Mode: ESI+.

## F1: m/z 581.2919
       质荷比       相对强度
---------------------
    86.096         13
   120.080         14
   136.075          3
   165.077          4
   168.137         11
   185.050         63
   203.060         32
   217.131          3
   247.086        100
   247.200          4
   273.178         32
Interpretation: Fragments with one fitting formula: 168.137 C10H18NO+, 120.080 C8H10N+, 86.096 C5H12N+. Retention time: 2.7 min.

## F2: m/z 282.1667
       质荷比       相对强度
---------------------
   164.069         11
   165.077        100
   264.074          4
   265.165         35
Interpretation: Best ion formula, uncertain: C15H24NO4+. Estimated probability 0.71. Retention time: 2.7 min.
Fragment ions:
- 164.069 C9H10NO2+ loss of C6H14O2
- 165.077 C9H11NO2+•
- 265.165 C15H23NO3+•

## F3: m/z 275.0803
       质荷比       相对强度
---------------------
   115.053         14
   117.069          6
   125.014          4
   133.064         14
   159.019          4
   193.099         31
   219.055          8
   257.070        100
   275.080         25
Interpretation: Losses from the precursor: H2O to 257.070. Tentative formulas, best first: C16H16ClO2+ 0.80; C15H16O3P+ 0.17. The first would be C16H15ClO2 as [M+H]+. Assuming C16H16ClO2+: main product ions: 257.070 C16H14ClO+, 219.055 C13H12ClO+, 193.099 C15H13+, 159.019 C7H8ClO2+, 133.064 C9H9O+, 117.069 C9H9+, 115.053 C9H7+. Retention time: 2.7 min.

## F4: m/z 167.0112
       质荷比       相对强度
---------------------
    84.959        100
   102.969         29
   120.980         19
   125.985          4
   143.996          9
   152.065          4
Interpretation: Reads as inorganic or metal-containing ion. Estimated probability 0.80. Retention time: 2.8 min.

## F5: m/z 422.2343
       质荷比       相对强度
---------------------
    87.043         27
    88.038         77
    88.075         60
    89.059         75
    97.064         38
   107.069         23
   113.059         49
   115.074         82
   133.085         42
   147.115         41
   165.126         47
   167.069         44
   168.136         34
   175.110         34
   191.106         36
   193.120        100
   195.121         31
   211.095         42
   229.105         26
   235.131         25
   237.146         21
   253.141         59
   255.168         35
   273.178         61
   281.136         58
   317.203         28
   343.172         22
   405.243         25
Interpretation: Composition C19H36NO9+; not identified further. A better scan would help confirm this. Estimated probability 0.91. Retention time: 2.9 min.
Fragment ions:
- 87.043 C4H7O2+
- 89.059 C4H9O2+
- 97.064 C6H9O+
- 107.069 C4H11O3+
- 113.059 C6H9O2+
- 115.074 C6H11O2+
- 133.085 C6H13O3+
- 147.115 C11H15+
- 165.126 C11H17O+
- 167.069 C9H11O3+
- 168.136 C10H18NO+
- 175.110 C12H15O+
- 191.106 C12H15O2+
- 193.120 C12H17O2+
- 195.121 C8H19O5+
- 211.095 C11H15O4+
- 229.105 C11H17O5+ loss of C8H19NO4
- 343.172 C17H27O7+ loss of C2H9NO2

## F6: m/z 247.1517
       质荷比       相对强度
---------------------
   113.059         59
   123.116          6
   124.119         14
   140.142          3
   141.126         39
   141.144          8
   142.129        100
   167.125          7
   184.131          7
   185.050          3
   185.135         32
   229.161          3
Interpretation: Best ion formula, uncertain: C12H23O5+. A better scan would help confirm this. Much of the strong signal is not assigned to this ion. Retention time: 2.9 min.

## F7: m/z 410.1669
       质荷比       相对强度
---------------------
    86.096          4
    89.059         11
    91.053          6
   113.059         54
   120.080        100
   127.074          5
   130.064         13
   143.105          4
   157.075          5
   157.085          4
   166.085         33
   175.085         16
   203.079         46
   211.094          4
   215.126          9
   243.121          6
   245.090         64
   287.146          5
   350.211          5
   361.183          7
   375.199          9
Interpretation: Ion C22H24N3O5+, likely [M+H]+ of C22H23N3O5; structure open. Estimated probability 0.78. Retention time: 2.9 min.
Fragment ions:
- 91.053 C7H7+
- 113.059 C6H9O2+
- 120.080 C8H10N+
- 127.074 C7H11O2+
- 130.064 C9H8N+
- 143.105 C8H15O2+
- 157.075 C10H9N2+
- 166.085 C9H12NO2+
- 175.085 C10H11N2O+
- 203.079 C11H11N2O2+
- 243.121 C12H19O5+ loss of C10H5N3
- 245.090 C13H13N2O3+ loss of C9H11NO2
Ranked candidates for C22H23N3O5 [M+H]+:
- O=C(CC1NC(=O)C(Cc2ccccc2)NC1=O)NC(Cc1ccccc1)C(=O)O (in silico), p=17%
- none of these, p=83%

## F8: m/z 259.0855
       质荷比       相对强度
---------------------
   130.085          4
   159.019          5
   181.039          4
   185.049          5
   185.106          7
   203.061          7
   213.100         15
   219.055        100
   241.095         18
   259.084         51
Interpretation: Tentative formulas, best first: C14H12FN2O2+ 0.57; C15H16O2P+ 0.35. The first would be C14H11FN2O2 as [M+H]+. Assuming C14H12FN2O2+: peaks explained: 219.055 C11H8FN2O2+, 203.061 C11H8FN2O+, 185.049 C11H6FN2+. Retention time: 2.9 min.

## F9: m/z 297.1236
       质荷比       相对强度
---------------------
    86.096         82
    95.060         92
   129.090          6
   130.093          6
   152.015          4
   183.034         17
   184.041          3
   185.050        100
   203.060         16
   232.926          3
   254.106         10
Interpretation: Fragments with one fitting formula: 129.090 C7H13O2+, 95.060 C5H7N2+, 86.096 C5H12N+. Possible markers: 86.096 (leucine or isoleucine immonium). Retention time: 2.9 min.

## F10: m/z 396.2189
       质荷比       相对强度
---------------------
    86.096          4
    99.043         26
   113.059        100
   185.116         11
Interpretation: Best ion formula, uncertain: C17H34NO9+. This ion alone may not settle the call. Estimated probability 0.58. Retention time: 2.9 min.
Fragment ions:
- 86.096 C5H12N+
- 99.043 C5H7O2+
- 113.059 C6H9O2+
- 185.116 C10H17O3+

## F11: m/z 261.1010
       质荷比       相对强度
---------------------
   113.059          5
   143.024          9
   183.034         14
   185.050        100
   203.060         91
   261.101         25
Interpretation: Ion C15H18O2P+, likely [M+H]+ of C15H17O2P; structure open. Estimated probability 0.73. Retention time: 2.9 min.
Fragment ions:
- 143.024 C6H8O2P+ loss of C9H10
- 261.101 precursor
Ranked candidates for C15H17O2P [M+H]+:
- 2-(diphenylphosphoryl)-2-propanol, CC(C)(O)P(=O)(c1ccccc1)c1ccccc1, p=6%
- 1-diphenylphosphorylpropan-1-ol, CCC(O)P(=O)(c1ccccc1)c1ccccc1, p=4%
- none of these, p=90%

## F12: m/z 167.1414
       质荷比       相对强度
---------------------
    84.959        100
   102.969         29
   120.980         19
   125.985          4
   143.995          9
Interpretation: Composition C11H19O+; not identified further. A better scan would help confirm this. Much of the strong signal is not assigned to this ion. Retention time: 3.0 min.

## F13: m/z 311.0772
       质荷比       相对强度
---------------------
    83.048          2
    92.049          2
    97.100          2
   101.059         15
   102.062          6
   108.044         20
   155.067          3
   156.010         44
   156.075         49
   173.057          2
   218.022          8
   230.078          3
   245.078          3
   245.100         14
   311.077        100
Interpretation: [M+H]+ of C12H14N4O4S, probably Sulfadimethoxine, COc1cc(NS(=O)(=O)c2ccc(N)cc2)nc(OC)n1. Likely class: Benzene and substituted derivatives. Estimated probability 0.76. Retention time: 3.0 min.
Fragment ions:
- 101.059 C5H9O2+
- 108.044 C6H6NO+
- 156.010 C6H6NO2S+ (*S(=O)(=O)c1ccc(N)cc1)
- 156.075 C6H10N3O2+ (*Nc1cc(OC)nc(OC)n1)
- 218.022 C6H8N3O4S+ (*S(=O)(=O)Nc1cc(OC)nc(OC)n1)
- 245.100 C12H13N4O2+ loss of H2O2S
- 311.077 precursor
Ranked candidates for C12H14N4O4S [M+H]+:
- Sulfadimethoxine, COc1cc(NS(=O)(=O)c2ccc(N)cc2)nc(OC)n1, p=76%
- sulphamoprine, COc1cc(OC)nc(NS(=O)(=O)c2ccc(N)cc2)n1, p=9%
- Sulfadoxine, COc1ncnc(NS(=O)(=O)c2ccc(N)cc2)c1OC, p=5%
- none of these, p=10%

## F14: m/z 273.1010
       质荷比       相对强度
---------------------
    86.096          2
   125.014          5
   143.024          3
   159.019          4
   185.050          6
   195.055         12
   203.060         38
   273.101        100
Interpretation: Losses from the precursor: C6H6 to 195.055. Tentative formulas, best first: C16H18O2P+ 0.71; C17H18ClO+ 0.22. Assuming C16H18O2P+: assigned ions: 195.055 C10H12O2P+, 143.024 C6H8O2P+. Retention time: 3.0 min.

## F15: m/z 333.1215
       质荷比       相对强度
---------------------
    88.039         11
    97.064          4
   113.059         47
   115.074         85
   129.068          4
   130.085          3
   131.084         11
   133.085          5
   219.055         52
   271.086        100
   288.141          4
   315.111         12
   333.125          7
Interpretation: Best ion formula, uncertain: C18H22O4P+. A better scan would help confirm this. Estimated probability 0.73. Retention time: 3.0 min.
Fragment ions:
- 97.064 C6H9O+
- 129.068 C10H9+
- 131.084 C10H11+
- 315.111 C18H20O3P+ loss of H2O
- 333.125 precursor

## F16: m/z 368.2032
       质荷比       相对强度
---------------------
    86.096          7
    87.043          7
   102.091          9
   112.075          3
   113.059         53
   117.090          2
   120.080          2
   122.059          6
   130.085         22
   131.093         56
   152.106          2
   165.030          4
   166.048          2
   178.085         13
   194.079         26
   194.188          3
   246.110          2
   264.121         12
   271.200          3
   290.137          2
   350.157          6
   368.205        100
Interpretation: Best ion formula, uncertain: C19H30NO6+. Estimated probability 0.82. Retention time: 3.0 min.
Fragment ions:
- 86.096 C5H12N+
- 87.043 C4H7O2+
- 102.091 C5H12NO+
- 112.075 C6H10NO+
- 113.059 C6H9O2+
- 122.059 C7H8NO+
- 130.085 C6H12NO2+
- 178.085 C10H12NO2+ loss of C9H18O4
- 194.079 C10H12NO3+ loss of C9H18O3
- 194.188 C13H24N+ loss of C6H6O6
- 264.121 C14H18NO4+ loss of C5H12O2
- 290.137 C16H20NO4+ loss of C3H10O2
- 368.205 precursor

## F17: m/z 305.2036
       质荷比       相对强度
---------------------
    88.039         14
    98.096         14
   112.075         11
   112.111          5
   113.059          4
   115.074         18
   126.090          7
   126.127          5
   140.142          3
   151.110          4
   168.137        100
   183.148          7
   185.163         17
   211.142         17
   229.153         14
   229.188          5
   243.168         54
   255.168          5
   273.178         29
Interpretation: Ion C14H29N2O5+, likely [M+H]+ of C14H28N2O5; structure open. Estimated probability 0.71. Retention time: 3.0 min.
Fragment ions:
- 88.039 C3H6NO2+
- 98.096 C6H12N+
- 112.075 C6H10NO+ loss of C8H19NO4
- 112.111 C7H14N+ loss of C7H15NO5
- 115.074 C6H11O2+ loss of C8H18N2O3
- 126.090 C7H12NO+ loss of C7H17NO4
- 126.127 C8H16N+ loss of C6H13NO5
- 168.137 C10H18NO+ loss of C4H11NO4
- 183.148 C10H19N2O+ loss of C4H10O4
- 185.163 C10H21N2O+ loss of C4H8O4
- 211.142 C11H19N2O2+ loss of C3H10O3
- 229.153 C11H21N2O3+ loss of C3H8O2
- 229.188 C12H25N2O2+ loss of C2H4O3
- 243.168 C12H23N2O3+ loss of C2H6O2
- 255.168 C13H23N2O3+ loss of CH6O2
- 273.178 C13H25N2O4+ loss of CH4O

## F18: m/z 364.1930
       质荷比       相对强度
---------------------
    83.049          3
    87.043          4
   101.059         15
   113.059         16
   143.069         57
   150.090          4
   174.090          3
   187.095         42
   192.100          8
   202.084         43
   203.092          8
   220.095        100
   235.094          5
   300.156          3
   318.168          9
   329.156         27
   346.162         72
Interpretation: Ion C16H30NO8+, likely [M+NH4]+ of C16H26O8; structure open. Retention time: 3.1 min.

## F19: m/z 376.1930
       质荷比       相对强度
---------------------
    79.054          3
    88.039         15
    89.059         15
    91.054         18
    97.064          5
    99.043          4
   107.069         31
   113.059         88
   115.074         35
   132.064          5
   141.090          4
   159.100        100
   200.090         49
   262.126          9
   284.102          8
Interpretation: Composition C17H30NO8+; not identified further. A better scan would help confirm this. Estimated probability 0.96. Retention time: 3.1 min.
Fragment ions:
- 89.059 C4H9O2+
- 91.054 C7H7+
- 97.064 C6H9O+
- 107.069 C4H11O3+
- 113.059 C6H9O2+
- 115.074 C6H11O2+
- 159.100 C8H15O3+
- 200.090 C9H14NO4+ loss of C8H16O4
- 262.126 C11H20NO6+ loss of C6H10O2

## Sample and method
Sample origin: Homo sapiens
Acquired on: Q Exactive
Extract: methanol-water (1:1)
Material: tooth powder
Clinical group: no disease reported
Method: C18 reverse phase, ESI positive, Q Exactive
Dataset: phase2 1000 teeth
Tags: Teeth, Stains
Accession: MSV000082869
